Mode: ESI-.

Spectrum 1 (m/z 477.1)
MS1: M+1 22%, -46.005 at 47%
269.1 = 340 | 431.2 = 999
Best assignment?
Best ion formula, uncertain: C22H21O12-. This scan alone may not settle the call. Eluted at 45.9 min. Energy setting: 35.

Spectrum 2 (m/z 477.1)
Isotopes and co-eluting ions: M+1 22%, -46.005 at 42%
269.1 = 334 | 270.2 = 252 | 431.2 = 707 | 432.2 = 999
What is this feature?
Best ion formula, uncertain: C22H21O12-. Eluted at 45.9 min. Energy setting: 35.

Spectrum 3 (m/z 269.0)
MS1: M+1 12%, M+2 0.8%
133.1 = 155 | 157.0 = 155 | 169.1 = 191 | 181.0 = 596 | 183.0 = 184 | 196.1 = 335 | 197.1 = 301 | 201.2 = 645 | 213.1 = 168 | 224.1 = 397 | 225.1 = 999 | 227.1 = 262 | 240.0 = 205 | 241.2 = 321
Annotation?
Best ion formula, uncertain: C15H9O5-. This scan alone may not settle the call. Eluted at 62.7 min. Energy setting: 35.

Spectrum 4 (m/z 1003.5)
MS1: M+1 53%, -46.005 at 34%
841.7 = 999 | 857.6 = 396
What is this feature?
Best ion formula, uncertain: C49H79O21-. This scan alone may not settle the call. Eluted at 64.5 min. Energy setting: 35.

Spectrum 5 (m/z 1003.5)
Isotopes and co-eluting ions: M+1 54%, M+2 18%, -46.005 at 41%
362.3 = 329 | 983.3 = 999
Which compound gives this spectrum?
Best ion formula, uncertain: C49H79O21-. This scan alone may not settle the call. Eluted at 64.5 min. Energy setting: 35.

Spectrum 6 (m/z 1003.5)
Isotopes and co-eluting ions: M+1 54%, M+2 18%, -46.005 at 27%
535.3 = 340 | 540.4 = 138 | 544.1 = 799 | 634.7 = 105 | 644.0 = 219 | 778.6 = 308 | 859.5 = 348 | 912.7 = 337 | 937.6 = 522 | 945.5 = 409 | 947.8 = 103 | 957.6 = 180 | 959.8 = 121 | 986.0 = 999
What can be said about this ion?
Best ion formula, uncertain: C49H79O21-. This scan alone may not settle the call. Eluted at 64.6 min. Energy setting: 35.

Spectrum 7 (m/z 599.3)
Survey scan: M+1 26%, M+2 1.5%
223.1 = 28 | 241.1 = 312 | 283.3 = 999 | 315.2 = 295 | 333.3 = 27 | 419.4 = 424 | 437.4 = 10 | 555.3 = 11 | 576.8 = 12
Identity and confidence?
Composition C27H52O12P-; not identified further. This scan alone may not settle the call. Eluted at 69.2 min. Energy setting: 35.

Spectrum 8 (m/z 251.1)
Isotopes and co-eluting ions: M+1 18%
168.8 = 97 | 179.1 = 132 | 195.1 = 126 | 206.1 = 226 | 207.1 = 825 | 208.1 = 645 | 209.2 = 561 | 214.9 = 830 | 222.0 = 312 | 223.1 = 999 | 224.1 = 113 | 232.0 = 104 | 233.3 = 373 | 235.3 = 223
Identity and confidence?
Best ion formula, uncertain: C16H11O3-. Eluted at 74.7 min. Energy setting: 35.

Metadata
Listed for the study as a whole: food metagenome, blank sample
Acquired on: LTQ-FT (Thermo Fisher Scientific)
Run details: organism: food metagenome; food: Tofu
Study: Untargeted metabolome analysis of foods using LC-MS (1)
